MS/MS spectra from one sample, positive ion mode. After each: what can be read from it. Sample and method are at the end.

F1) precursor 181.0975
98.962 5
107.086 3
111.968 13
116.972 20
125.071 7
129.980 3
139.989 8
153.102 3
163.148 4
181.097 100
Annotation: The ion is C9H13N2O2+. A better scan would help confirm this. RT = 3.6 min

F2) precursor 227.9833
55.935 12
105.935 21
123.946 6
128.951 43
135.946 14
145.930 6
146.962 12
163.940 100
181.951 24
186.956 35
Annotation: Reads as inorganic or metal-containing ion. Estimated probability 0.80. RT = 3.9 min

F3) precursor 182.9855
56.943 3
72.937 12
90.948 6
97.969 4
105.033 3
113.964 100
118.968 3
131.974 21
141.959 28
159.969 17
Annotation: Reads as inorganic or metal-containing ion. Estimated probability 0.80. RT = 3.2 min

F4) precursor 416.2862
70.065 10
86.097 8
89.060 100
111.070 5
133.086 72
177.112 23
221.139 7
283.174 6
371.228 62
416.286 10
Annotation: Ion C18H42NO9+, likely [M+NH4]+ of C18H38O9; structure open. Estimated probability 0.82. RT = 4.1 min.
Annotated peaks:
  416.286 = precursor
  371.228 = C16H35O9+
  283.174 = C12H27O7+
  221.139 = C10H21O5+
  177.112 = C8H17O4+
  133.086 = C6H13O3+
  89.060 = C4H9O2+
Candidates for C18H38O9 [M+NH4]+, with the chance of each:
  3,6,9,12,15,18,21,24-octaoxahexacosan-1-ol, CCOCCOCCOCCOCCOCCOCCOCCOCCO (0.41)
  not listed (0.59)

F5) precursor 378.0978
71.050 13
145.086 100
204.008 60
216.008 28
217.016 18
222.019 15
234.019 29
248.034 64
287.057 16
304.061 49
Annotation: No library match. Formula candidates: C13H20N3O8S+ (94% of fragment height). Fragments with one fitting formula: 145.086 C7H13O3+, 71.050 C4H7O+. RT = 2.3 min

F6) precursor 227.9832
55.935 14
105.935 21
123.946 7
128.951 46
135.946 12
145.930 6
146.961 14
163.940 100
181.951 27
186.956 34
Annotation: Reads as inorganic or metal-containing ion. Estimated probability 0.80. RT = 2.4 min

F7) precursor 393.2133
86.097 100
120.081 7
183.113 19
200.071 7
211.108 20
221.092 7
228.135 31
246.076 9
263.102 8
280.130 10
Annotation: [M+H]+ of C19H28N4O5; a weak lead is Leu-Asn-Phe, CC(C)CC(N)C(=O)NC(CC(N)=O)C(=O)NC(Cc1ccccc1)C(=O)O or something close to it. Estimated probability 0.52. RT = 4.2 min.
Annotated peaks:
  280.130 = C13H18N3O4+
  246.076 = C13H12NO4+
  228.135 = C10H18N3O3+
  221.092 = C11H13N2O3+
  211.108 = C10H15N2O3+
  200.071 = C12H10NO2+
  183.113 = C9H15N2O2+
  120.081 = C8H10N+
  86.097 = C5H12N+
Candidates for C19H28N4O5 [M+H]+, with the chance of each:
  Leu-Asn-Phe, CC(C)CC(N)C(=O)NC(CC(N)=O)C(=O)NC(Cc1ccccc1)C(=O)O (0.30)
  Ile-Asn-Phe, CCC(C)C(N)C(=O)NC(CC(N)=O)C(=O)NC(Cc1ccccc1)C(=O)O (0.10)
  not listed (0.60)

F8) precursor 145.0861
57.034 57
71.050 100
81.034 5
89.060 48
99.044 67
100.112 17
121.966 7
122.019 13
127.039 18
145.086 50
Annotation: The ion is C7H13O3+. Estimated probability 1.00. RT = 2.5 min.
Annotated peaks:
  145.086 = precursor
  99.044 = C5H7O2+
  89.060 = C4H9O2+
  81.034 = C5H5O+
  71.050 = C4H7O+
  57.034 = C3H5O+
Candidates, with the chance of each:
  1-butyrylglycerol, CCCC(=O)OCC(O)CO as [M+H-H2O]+ (0.21)
  3-oxopropyl butanoate, CCCC(=O)OCCC=O as [M+H]+ (0.03)
  not listed (0.76)

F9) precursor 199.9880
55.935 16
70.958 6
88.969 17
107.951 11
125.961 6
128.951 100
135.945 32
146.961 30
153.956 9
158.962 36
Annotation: Reads as inorganic or metal-containing ion. Estimated probability 0.80. RT = 3.1 min

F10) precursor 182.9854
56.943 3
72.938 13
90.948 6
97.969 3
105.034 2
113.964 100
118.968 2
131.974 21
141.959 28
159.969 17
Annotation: Reads as inorganic or metal-containing ion. Estimated probability 0.80. RT = 2.8 min

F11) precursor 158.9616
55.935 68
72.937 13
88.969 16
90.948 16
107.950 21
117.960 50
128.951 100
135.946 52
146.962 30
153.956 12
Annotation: Reads as inorganic or metal-containing ion. Estimated probability 0.80. RT = 3.1 min

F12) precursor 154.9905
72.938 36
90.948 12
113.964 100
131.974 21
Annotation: Reads as inorganic or metal-containing ion. Estimated probability 0.80. RT = 3.0 min

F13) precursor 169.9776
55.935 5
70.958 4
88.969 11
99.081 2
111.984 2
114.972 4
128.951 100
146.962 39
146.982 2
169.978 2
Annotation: Reads as inorganic or metal-containing ion. Estimated probability 0.80. RT = 3.1 min

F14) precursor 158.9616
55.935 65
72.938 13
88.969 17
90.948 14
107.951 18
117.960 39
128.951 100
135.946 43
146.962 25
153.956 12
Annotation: Reads as inorganic or metal-containing ion. Estimated probability 0.80. RT = 2.8 min

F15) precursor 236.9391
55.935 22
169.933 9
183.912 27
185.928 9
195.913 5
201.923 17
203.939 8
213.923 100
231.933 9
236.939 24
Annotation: Reads as inorganic or metal-containing ion. Estimated probability 0.80. RT = 3.4 min

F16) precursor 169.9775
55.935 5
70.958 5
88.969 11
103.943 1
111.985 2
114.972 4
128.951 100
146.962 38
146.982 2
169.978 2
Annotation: Reads as inorganic or metal-containing ion. Estimated probability 0.80. RT = 4.0 min

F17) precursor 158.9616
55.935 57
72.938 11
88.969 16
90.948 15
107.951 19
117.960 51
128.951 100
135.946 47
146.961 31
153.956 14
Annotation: Reads as inorganic or metal-containing ion. Estimated probability 0.80. RT = 3.8 min

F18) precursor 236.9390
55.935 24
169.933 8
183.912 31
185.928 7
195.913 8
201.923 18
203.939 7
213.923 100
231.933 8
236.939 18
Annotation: Reads as inorganic or metal-containing ion. Estimated probability 0.80. RT = 2.4 min

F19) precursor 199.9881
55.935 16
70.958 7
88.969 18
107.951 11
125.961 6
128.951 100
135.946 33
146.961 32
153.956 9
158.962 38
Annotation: Reads as inorganic or metal-containing ion. Estimated probability 0.80. RT = 3.6 min

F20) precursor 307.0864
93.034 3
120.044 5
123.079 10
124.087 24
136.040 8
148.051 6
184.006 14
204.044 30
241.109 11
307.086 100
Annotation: [M+H]+ of C13H14N4O3S, probably Cc1cc(C)nc(NS(=O)(=O)c2ccc(NC=O)cc2)n1. Class: Benzene and substituted derivatives. Estimated probability 0.73. RT = 4.1 min.
Annotated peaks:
  307.086 = precursor
  241.109 = C13H13N4O+
  204.044 = C6H10N3O3S+
  184.006 = C7H6NO3S+ from *S(=O)(=O)c1ccc(NC=O)cc1
  148.051 = C7H6N3O+
  136.040 = C7H6NO2+
  124.087 = C6H10N3+ from *Nc1nc(C)cc(C)n1
  123.079 = C6H9N3+•
  120.044 = C7H6NO+ from *c1ccc(NC=O)cc1
  93.034 = C6H5O+
Candidates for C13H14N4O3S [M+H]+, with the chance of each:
  Cc1cc(C)nc(NS(=O)(=O)c2ccc(NC=O)cc2)n1 (0.73)
  not listed (0.27)

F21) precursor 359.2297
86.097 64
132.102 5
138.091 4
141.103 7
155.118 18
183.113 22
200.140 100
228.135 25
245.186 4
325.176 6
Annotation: [M+H]+ of C16H30N4O5; a weak lead is Asn-Leu-Ile, CCC(C)C(NC(=O)C(CC(C)C)NC(=O)C(N)CC(N)=O)C(=O)O or something close to it. Estimated probability 0.52. RT = 3.7 min.
Annotated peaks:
  228.135 = C10H18N3O3+
  200.140 = C9H18N3O2+
  183.113 = C9H15N2O2+
  155.118 = C8H15N2O+
  141.103 = C7H13N2O+
  132.102 = C6H14NO2+
  86.097 = C5H12N+

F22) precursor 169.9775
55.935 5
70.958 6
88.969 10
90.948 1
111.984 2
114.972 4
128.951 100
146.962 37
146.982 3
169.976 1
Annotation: Reads as inorganic or metal-containing ion. Estimated probability 0.80. RT = 2.4 min

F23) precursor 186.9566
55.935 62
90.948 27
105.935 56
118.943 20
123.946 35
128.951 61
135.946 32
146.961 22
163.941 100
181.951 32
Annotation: Reads as inorganic or metal-containing ion. Estimated probability 0.80. RT = 2.8 min

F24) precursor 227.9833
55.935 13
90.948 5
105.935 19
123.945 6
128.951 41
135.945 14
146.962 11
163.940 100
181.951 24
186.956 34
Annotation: Reads as inorganic or metal-containing ion. Estimated probability 0.80. RT = 3.3 min

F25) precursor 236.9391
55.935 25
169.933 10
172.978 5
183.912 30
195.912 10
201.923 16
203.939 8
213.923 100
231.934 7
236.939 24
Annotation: Reads as inorganic or metal-containing ion. Estimated probability 0.80. RT = 3.1 min

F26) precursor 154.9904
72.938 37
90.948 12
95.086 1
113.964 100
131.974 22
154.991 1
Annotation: Reads as inorganic or metal-containing ion. Estimated probability 0.80. RT = 3.8 min

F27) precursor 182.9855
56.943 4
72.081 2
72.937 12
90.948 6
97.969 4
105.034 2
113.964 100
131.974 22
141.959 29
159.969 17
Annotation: Reads as inorganic or metal-containing ion. Estimated probability 0.80. RT = 2.4 min

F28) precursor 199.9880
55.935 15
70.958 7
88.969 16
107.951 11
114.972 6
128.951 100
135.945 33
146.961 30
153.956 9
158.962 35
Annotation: Reads as inorganic or metal-containing ion. Estimated probability 0.80. RT = 2.6 min

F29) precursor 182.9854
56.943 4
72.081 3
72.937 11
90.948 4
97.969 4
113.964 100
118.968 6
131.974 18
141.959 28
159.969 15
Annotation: Reads as inorganic or metal-containing ion. Estimated probability 0.80. RT = 3.8 min

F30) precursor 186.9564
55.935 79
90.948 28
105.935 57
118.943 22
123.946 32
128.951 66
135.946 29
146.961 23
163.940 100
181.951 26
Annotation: Reads as inorganic or metal-containing ion. Estimated probability 0.80. RT = 3.9 min

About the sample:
Instrument: Q Exactive
Run details: material: Cheese; method: reverse phase C18, positive ESI, Q Exactive; extract: methanol-water 1:1
Title: Burger ingredients common human diet
Tags: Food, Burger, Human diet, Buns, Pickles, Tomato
